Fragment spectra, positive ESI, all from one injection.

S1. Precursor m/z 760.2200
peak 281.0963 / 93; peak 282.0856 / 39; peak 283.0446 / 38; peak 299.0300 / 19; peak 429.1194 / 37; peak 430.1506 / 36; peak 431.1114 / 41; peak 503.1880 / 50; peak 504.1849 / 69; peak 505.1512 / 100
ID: Likely siloxane background ion. A better scan would help confirm this. (p = 0.93). tR 22.6 min.

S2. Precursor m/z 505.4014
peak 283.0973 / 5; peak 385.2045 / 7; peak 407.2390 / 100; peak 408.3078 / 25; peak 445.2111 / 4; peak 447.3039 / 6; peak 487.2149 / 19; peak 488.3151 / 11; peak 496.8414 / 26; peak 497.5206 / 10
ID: Best ion formula, uncertain: C30H53N2O4+. A better scan would help confirm this. Much of the strong signal is not assigned to this ion. tR 22.6 min.

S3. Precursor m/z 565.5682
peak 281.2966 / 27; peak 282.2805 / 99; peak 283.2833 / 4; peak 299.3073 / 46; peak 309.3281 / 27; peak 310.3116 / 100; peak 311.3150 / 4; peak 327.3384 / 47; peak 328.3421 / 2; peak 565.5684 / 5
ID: [M+H]+ of C36H72N2O2; probably N-[2-(hexadecanoylamino)ethyl]octadecanamide, CCCCCCCCCCCCCCCCCC(=O)NCCNC(=O)CCCCCCCCCCCCCCC or a near isomer. Class: Fatty Acyls. (p = 0.73). tR 22.7 min.
Chance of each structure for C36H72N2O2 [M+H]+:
- N-[2-(hexadecanoylamino)ethyl]octadecanamide, CCCCCCCCCCCCCCCCCC(=O)NCCNC(=O)CCCCCCCCCCCCCCC: 0.73
- other: 0.27

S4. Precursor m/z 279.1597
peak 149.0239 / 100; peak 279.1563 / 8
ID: Ion C16H23O4+, likely [M+H]+ of C16H22O4; structure open. Class: Benzene and substituted derivatives. (p = 0.85). tR 22.7 min.
Chance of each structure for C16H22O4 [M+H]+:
- Dibutyl phthalate, CCCCOC(=O)c1ccccc1C(=O)OCCCC: 0.30
- Octyl hydrogen phthalate, CCCCCCCCOC(=O)c1ccccc1C(=O)O: 0.07
- Diisobutyl phthalate, CC(C)COC(=O)c1ccccc1C(=O)OCC(C)C: 0.06
- other: 0.57

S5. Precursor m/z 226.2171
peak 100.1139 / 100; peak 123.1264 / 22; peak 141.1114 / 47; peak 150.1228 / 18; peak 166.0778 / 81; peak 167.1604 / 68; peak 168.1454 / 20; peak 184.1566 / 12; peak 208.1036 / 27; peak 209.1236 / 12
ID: Best ion formula, uncertain: C14H28NO+. A better scan would help confirm this. tR 22.8 min.

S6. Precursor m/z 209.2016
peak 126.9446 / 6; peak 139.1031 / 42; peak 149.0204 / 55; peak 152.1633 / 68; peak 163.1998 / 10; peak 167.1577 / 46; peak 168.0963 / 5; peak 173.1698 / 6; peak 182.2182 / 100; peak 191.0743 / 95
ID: Composition C13H25N2+; not identified further. A better scan would help confirm this. tR 22.9 min.

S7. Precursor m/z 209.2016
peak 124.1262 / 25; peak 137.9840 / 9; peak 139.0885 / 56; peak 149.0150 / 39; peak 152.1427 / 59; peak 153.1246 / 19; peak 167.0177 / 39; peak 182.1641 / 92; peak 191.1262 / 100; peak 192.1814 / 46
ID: Composition C13H25N2+; not identified further. A better scan would help confirm this. tR 23.2 min.

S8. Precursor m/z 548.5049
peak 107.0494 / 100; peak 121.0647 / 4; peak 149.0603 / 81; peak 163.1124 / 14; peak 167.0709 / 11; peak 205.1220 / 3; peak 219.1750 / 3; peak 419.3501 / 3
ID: [M+NH4]+ of C35H62O3; probably Irganox 1076, CCCCCCCCCCCCCCCCCCOC(=O)CCc1cc(C(C)(C)C)c(O)c(C(C)(C)C)c1 or a near isomer. Class: Fatty Acyls. (p = 0.81). tR 23.2 min.
Chance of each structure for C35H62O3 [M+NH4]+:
- Irganox 1076, CCCCCCCCCCCCCCCCCCOC(=O)CCc1cc(C(C)(C)C)c(O)c(C(C)(C)C)c1: 0.81
- other: 0.19

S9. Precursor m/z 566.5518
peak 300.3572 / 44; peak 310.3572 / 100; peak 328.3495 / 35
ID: Best ion formula, uncertain: C36H72NO3+. tR 23.3 min.

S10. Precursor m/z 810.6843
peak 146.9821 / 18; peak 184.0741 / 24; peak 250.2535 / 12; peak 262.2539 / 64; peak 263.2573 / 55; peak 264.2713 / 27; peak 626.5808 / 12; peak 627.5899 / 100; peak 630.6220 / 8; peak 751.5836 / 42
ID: Composition C48H92NO8+; not identified further. tR 23.3 min.

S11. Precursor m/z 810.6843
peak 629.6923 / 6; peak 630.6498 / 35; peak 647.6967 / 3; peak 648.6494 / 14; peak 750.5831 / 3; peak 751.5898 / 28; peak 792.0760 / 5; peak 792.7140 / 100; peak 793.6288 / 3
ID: Best ion formula, uncertain: C48H92NO8+. A better scan would help confirm this. Much of the strong signal is not assigned to this ion. tR 23.3 min.

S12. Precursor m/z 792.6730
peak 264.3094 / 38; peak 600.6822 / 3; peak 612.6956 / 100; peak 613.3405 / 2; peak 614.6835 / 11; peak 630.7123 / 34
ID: Composition C48H90NO7+; not identified further. A better scan would help confirm this. Much of the strong signal is not assigned to this ion. tR 23.3 min.

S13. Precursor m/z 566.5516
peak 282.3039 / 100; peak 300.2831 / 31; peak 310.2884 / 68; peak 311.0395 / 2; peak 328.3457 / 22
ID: Best ion formula, uncertain: C36H72NO3+. A better scan would help confirm this. Much of the strong signal is not assigned to this ion. tR 23.4 min.

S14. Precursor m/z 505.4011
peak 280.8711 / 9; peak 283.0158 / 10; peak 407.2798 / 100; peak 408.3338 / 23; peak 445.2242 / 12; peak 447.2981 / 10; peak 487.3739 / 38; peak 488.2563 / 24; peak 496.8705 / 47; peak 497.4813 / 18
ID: Best ion formula, uncertain: C30H53N2O4+. A better scan would help confirm this. tR 23.5 min.

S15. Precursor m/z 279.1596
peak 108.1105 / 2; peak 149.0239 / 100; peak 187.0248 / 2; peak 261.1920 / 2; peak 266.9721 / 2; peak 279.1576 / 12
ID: Ion C16H23O4+, likely [M+H]+ of C16H22O4; structure open. Class: Benzene and substituted derivatives. (p = 0.84). tR 23.5 min.
Chance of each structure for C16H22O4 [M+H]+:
- Diisobutyl phthalate, CC(C)COC(=O)c1ccccc1C(=O)OCC(C)C: 0.30
- Dibutyl phthalate, CCCCOC(=O)c1ccccc1C(=O)OCCCC: 0.06
- Octyl hydrogen phthalate, CCCCCCCCOC(=O)c1ccccc1C(=O)O: 0.06
- other: 0.58

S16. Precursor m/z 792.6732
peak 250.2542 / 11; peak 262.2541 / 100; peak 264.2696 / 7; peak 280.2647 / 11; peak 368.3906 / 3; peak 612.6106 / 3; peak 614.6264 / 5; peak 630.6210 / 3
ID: A weak lead: HexCer 42:2;O2, C48H91NO8, [M+H-H2O]+. (p = 0.61). tR 23.5 min.

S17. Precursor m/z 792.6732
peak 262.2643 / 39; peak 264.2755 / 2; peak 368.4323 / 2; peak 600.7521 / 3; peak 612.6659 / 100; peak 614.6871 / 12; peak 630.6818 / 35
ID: Best ion formula, uncertain: C48H90NO7+. A better scan would help confirm this. tR 23.5 min.

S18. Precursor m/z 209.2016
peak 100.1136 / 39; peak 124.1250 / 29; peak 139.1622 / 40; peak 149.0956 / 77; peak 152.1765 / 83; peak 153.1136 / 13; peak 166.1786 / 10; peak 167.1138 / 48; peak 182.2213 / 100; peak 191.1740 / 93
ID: Composition C13H25N2+; not identified further. A better scan would help confirm this. tR 23.5 min.

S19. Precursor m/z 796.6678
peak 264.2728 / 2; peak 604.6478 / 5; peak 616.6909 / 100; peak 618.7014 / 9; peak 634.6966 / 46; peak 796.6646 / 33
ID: Ion C47H90NO8+, likely [M+H-H2O]+ of C47H91NO9; structure open. (p = 0.74). tR 23.6 min.

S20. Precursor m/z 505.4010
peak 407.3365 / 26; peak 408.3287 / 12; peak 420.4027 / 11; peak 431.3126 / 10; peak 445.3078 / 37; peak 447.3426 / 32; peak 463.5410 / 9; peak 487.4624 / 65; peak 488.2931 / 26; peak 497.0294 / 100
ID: Best ion formula, uncertain: C30H53N2O4+. A better scan would help confirm this. tR 23.6 min.

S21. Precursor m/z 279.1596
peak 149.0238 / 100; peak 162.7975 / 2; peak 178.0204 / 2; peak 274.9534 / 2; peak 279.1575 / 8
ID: Ion C16H23O4+, likely [M+H]+ of C16H22O4; structure open. Class: Benzene and substituted derivatives. (p = 0.85). tR 23.7 min.
Chance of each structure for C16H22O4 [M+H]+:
- Dibutyl phthalate, CCCCOC(=O)c1ccccc1C(=O)OCCCC: 0.30
- Octyl hydrogen phthalate, CCCCCCCCOC(=O)c1ccccc1C(=O)O: 0.05
- Diisobutyl phthalate, CC(C)COC(=O)c1ccccc1C(=O)OCC(C)C: 0.05
- other: 0.60

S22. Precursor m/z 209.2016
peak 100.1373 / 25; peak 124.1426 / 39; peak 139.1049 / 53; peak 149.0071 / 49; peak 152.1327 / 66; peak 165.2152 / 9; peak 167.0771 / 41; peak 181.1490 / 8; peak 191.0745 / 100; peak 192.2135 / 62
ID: Composition C13H25N2+; not identified further. A better scan would help confirm this. tR 23.7 min.

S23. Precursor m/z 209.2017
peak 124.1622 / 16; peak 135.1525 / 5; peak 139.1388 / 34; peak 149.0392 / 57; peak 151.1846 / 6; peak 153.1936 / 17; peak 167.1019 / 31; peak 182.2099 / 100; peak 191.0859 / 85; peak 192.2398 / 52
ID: Best ion formula, uncertain: C13H25N2+. A better scan would help confirm this. tR 23.9 min.

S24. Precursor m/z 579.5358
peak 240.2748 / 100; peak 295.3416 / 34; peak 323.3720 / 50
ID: Composition C37H71O4+; not identified further. A better scan would help confirm this. tR 24.0 min.

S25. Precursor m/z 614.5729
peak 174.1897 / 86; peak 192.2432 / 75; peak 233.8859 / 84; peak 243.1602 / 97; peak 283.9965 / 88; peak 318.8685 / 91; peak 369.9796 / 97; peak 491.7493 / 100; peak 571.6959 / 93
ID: Best ion formula, uncertain: C37H76NO5+. A better scan would help confirm this. tR 24.0 min.

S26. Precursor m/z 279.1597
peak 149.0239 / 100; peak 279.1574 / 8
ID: Ion C16H23O4+, likely [M+H]+ of C16H22O4; structure open. Class: Benzene and substituted derivatives. (p = 0.84). tR 24.1 min.
Chance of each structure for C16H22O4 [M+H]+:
- Dibutyl phthalate, CCCCOC(=O)c1ccccc1C(=O)OCCCC: 0.30
- Octyl hydrogen phthalate, CCCCCCCCOC(=O)c1ccccc1C(=O)O: 0.07
- Diisobutyl phthalate, CC(C)COC(=O)c1ccccc1C(=O)OCC(C)C: 0.06
- other: 0.57

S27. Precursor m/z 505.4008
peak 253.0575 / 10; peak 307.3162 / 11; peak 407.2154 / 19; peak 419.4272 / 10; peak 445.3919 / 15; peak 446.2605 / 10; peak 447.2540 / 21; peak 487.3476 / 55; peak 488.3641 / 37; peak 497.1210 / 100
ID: Best ion formula, uncertain: C30H53N2O4+. A better scan would help confirm this. tR 24.2 min.

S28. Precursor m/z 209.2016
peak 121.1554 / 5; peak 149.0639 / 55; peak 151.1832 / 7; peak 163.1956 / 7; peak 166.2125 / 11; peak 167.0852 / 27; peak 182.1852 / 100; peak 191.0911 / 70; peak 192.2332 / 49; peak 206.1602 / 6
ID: Composition C13H25N2+; not identified further. A better scan would help confirm this. tR 24.2 min.

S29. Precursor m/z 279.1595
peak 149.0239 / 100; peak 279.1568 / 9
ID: Ion C16H23O4+, likely [M+H]+ of C16H22O4; structure open. Class: Benzene and substituted derivatives. (p = 0.83). tR 24.5 min.
Chance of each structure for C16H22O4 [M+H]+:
- Diisobutyl phthalate, CC(C)COC(=O)c1ccccc1C(=O)OCC(C)C: 0.30
- Dibutyl phthalate, CCCCOC(=O)c1ccccc1C(=O)OCCCC: 0.09
- 2-Methyl butyl propyl phthalate, CCCOC(=O)c1ccccc1C(=O)OCC(C)CC: 0.05
- 2-(2-methylheptoxycarbonyl)benzoic acid, CCCCCC(C)COC(=O)c1ccccc1C(=O)O: 0.04
- Octyl hydrogen phthalate, CCCCCCCCOC(=O)c1ccccc1C(=O)O: 0.04
- other: 0.48

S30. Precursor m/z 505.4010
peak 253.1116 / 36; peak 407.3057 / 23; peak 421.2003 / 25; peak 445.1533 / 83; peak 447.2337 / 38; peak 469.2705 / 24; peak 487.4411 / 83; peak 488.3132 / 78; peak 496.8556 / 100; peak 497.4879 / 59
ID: Best ion formula, uncertain: C30H53N2O4+. A better scan would help confirm this. tR 24.6 min.

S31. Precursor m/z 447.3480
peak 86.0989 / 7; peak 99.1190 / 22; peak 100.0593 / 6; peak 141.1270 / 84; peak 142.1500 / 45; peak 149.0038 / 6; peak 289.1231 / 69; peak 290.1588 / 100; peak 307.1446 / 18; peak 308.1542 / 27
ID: Best ion formula, uncertain: C28H47O4+. Much of the strong signal is not assigned to this ion. tR 24.6 min.

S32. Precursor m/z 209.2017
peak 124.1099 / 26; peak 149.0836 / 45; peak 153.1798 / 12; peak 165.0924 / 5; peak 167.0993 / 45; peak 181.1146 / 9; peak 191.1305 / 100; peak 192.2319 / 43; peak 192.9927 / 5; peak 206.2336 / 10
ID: Composition C13H25N2+; not identified further. A better scan would help confirm this. tR 24.6 min.

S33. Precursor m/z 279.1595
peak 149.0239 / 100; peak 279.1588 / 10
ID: Ion C16H23O4+, likely [M+H]+ of C16H22O4; structure open. Class: Benzene and substituted derivatives. (p = 0.78). tR 24.7 min.
Chance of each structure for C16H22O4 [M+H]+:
- Diisobutyl phthalate, CC(C)COC(=O)c1ccccc1C(=O)OCC(C)C: 0.27
- Dibutyl phthalate, CCCCOC(=O)c1ccccc1C(=O)OCCCC: 0.06
- Octyl hydrogen phthalate, CCCCCCCCOC(=O)c1ccccc1C(=O)O: 0.06
- other: 0.61

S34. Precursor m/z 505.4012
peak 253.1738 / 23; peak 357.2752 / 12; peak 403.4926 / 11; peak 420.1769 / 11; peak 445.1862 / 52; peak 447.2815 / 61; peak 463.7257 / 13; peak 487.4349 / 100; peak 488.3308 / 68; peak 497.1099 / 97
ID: Best ion formula, uncertain: C30H53N2O4+. A better scan would help confirm this. tR 24.8 min.

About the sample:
Organism: Homo sapiens
Mass spectrometer: LTQ Velos ETD
Clinical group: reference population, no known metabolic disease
Method: LC-MS/MS lipidomics, positive mode
Material: cerebrospinal fluid
Study: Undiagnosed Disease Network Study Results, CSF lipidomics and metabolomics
